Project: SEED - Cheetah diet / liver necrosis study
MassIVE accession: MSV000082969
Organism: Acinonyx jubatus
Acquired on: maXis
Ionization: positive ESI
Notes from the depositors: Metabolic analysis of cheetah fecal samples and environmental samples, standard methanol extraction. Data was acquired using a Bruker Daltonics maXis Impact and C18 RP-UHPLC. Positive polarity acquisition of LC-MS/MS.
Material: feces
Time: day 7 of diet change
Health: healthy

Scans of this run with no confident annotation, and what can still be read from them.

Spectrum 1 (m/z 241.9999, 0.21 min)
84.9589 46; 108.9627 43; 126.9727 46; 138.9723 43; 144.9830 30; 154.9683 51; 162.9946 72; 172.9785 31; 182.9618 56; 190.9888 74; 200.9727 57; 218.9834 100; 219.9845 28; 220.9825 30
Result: Likely inorganic or metal-containing ion.

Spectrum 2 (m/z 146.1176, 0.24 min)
84.0441 11 C4H6NO+ loss of C3H10O; 84.0805 9 C5H10N+ loss of C2H6O2; 86.0959 20 C5H12N+ loss of C2H4O2; 87.0438 100 C4H7O2+ loss of C3H9N; 88.0464 5; 144.1021 16; 146.1174 35 precursor
Result: [M]+ of C7H16NO2; best candidate, uncertain: Acetylcholine, CC(=O)OCC[N+](C)(C)C.
Ranked candidates for C7H16NO2 [M]+: Acetylcholine, CC(=O)OCC[N+](C)(C)C, p=56% | Deoxycarnitine, C[N+](C)(C)CCCC(=O)O, p=9% | not listed, p=35%

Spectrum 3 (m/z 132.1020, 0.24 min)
58.0660 10 C3H8N+ loss of C3H6O2; 68.0489 9 C4H6N+ loss of C2H8O2; 72.0812 8 C4H10N+ loss of C2H4O2; 80.0487 6; 82.0636 8; 84.0803 100 C5H10N+ loss of CH4O2; 85.0840 10; 95.0827 5; 132.1018 28 precursor
Result: Likely formula C6H13NO2 ([M+H]+, ion C6H14NO2+). This scan alone may not settle the call.

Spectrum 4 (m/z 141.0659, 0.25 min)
68.0495 4 C4H6N+ loss of C2H3NO2; 81.0446 100 C4H5N2+ loss of C2H4O2; 82.0505 9; 93.0437 9; 95.0601 57 C5H7N2+ loss of CH2O2; 96.0638 4; 121.0394 5; 123.0553 20 C6H7N2O+ loss of H2O
Result: Likely imidazole propionate, O=C(O)CCc1c[nH]cn1 (C6H8N2O2, [M+H]+).
Ranked candidates for C6H8N2O2 [M+H]+: imidazole propionate, O=C(O)CCc1c[nH]cn1, p=70% | not listed, p=30%

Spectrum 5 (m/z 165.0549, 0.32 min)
65.0382 5 C5H5+; 77.0377 25; 84.9586 5; 91.0538 44 C7H7+ loss of C2H2O3; 92.0571 6; 95.0489 100 C6H7O+ loss of C3H2O2; 96.0540 9; 103.0568 6; 105.0451 12; 119.0488 31 C8H7O+ loss of CH2O2; 120.0559 5; 123.0436 39; 124.0488 13; 149.0464 15
Result: Ion formula probably C9H9O3+. This scan alone may not settle the call.

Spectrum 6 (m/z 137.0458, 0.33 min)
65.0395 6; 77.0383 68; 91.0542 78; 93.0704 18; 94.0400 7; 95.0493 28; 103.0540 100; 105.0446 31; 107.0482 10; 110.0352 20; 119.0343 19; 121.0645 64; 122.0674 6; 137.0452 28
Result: Composition C5H5N4O+; not identified further. Some main peaks are unassigned, so the spectrum may be mixed.

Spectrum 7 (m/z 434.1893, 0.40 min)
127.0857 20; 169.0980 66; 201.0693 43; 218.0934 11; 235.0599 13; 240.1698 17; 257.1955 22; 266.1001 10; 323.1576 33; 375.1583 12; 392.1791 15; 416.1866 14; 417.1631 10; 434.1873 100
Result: Precursor loses NH3 to 417.1631, C2H2O to 392.1791.

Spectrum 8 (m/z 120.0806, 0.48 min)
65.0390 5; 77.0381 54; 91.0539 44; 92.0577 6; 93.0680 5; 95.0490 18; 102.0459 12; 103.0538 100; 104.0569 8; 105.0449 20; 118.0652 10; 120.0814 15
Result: Precursor loses NH3 to 103.0538. Low-mass fragments fit 118.0652 C8H8N+, 91.0539 C7H7+, 65.0390 C5H5+. Often a marker: 91.0539 (benzyl or tropylium); isomers are possible.

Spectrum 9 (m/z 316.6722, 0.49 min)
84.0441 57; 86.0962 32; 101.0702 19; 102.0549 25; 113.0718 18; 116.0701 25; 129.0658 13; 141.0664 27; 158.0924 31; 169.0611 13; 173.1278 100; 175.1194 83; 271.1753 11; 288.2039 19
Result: Low-mass fragments fit 113.0718 C5H9N2O+, 102.0549 C4H8NO2+, 86.0962 C5H12N+, 84.0441 C4H6NO+. Often a marker: 86.0962 (leucine or isoleucine immonium), 84.0441 (glutamate or glutamine fragment); isomers are possible.

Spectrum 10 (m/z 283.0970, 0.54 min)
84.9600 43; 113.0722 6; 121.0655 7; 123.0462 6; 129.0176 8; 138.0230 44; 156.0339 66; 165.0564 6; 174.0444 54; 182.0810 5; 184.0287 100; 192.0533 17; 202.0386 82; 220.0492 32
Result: Reads as calcium adduct ion (CaC11H19N2O4+).

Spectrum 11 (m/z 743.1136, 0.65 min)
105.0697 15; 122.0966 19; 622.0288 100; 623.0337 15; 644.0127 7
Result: Low-mass fragments fit 122.0966 C8H12N+, 105.0697 C8H9+.

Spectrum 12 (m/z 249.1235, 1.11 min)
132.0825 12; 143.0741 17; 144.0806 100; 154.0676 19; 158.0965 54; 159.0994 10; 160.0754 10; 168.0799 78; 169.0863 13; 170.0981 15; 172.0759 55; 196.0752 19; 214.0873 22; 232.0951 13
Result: Low-mass fragments fit 170.0981 C12H12N+, 158.0965 C11H12N+.

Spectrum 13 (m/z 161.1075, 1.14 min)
91.0540 8 C7H7+ loss of C3H6N2; 115.0543 18 C9H7+ loss of CH6N2; 117.0686 21; 127.0542 6; 128.0505 5; 143.0727 39 C10H9N+•; 144.0806 100 C10H10N+ loss of NH3; 145.0839 11; 155.0603 13
Result: Likely Tryptamine, NCCc1c[nH]c2ccccc12 (C10H12N2, [M+H]+).
Ranked candidates for C10H12N2 [M+H]+: Tryptamine, NCCc1c[nH]c2ccccc12, p=83% | not listed, p=17%

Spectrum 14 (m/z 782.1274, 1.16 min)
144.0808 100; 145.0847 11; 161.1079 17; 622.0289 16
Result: Low-mass fragments fit 161.1079 C10H13N2+, 144.0808 C10H10N+.

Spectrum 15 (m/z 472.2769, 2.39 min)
70.0645 10 C4H8N+; 72.0801 8; 159.1129 45 C7H15N2O2+; 187.1078 100 C8H15N2O3+; 188.1095 10; 286.1802 5 C18H24NO2+
Result: Ion formula probably C21H38N5O7+.
